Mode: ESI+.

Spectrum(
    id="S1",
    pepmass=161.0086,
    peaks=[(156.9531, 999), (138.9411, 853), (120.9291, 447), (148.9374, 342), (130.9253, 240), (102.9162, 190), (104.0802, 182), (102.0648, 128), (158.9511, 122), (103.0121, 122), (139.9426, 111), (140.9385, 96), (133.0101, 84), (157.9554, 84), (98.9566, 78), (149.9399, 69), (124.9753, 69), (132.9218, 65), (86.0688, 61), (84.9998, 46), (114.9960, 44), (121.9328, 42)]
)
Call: Reads as inorganic or metal-containing ion. tR 0.2 min.

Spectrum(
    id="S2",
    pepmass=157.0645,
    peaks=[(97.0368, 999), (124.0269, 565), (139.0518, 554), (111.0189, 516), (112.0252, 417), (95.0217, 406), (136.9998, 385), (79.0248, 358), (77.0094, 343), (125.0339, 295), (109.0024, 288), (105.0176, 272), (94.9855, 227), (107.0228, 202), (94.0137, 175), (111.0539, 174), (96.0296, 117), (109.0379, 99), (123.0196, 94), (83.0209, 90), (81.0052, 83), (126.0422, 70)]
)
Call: No confident match or formula. tR 1.0 min.

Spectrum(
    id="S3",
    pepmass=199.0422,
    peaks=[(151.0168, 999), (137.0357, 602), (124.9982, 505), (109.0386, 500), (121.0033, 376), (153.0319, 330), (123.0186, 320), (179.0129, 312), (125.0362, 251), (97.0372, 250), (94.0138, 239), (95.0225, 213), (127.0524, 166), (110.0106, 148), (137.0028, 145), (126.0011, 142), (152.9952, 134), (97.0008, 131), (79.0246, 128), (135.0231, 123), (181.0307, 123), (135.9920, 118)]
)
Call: Precursor loses H2O to 181.0307. Small ions: 123.0186 C5H3N2O2+. tR 1.5 min.

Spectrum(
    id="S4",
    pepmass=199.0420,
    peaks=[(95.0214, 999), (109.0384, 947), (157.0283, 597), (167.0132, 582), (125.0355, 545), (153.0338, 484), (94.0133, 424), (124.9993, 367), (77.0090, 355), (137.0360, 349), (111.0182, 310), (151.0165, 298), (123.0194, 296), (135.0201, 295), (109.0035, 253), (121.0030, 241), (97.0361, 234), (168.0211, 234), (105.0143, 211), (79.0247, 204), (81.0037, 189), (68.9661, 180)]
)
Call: Unknown. tR 0.6 min.

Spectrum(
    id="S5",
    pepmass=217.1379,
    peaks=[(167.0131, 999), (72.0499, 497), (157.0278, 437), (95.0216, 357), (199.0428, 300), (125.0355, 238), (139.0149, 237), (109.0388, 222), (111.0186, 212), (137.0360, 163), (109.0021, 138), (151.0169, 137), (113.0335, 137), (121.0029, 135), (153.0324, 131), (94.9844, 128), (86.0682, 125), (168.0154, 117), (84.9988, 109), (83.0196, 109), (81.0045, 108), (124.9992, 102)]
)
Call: No annotation. tR 0.5 min.

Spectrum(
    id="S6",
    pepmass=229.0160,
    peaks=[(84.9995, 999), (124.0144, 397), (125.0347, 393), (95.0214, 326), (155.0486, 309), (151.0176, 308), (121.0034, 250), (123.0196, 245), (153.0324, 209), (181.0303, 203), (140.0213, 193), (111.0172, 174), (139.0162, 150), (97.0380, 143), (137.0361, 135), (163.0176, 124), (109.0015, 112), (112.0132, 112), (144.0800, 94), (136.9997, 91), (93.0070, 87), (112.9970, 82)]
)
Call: No confident match or formula. tR 0.5 min.

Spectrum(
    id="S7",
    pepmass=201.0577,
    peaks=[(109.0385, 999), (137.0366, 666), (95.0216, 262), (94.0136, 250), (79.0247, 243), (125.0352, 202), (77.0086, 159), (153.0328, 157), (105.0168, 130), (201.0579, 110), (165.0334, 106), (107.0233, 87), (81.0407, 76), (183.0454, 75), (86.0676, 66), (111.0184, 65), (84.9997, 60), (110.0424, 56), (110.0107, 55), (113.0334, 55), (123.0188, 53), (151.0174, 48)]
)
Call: Unknown. tR 0.4 min.

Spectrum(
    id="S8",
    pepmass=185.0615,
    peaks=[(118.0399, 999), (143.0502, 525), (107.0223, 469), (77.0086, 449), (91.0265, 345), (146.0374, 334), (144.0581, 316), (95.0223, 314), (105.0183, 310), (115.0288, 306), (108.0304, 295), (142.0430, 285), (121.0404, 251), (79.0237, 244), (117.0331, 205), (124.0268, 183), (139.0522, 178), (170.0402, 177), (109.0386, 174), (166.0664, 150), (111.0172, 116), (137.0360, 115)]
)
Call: Precursor loses C2H2O to 143.0502. tR 0.9 min.

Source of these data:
Organism: Pycnoporellus fulgens
MS platform: impact HD
Sample: extract: methanol; setting: wild collected, mushroom festival, rural; material: mushroom fruiting body tissue
Study: Mount Pisgah Mushrooms 2019 Samples
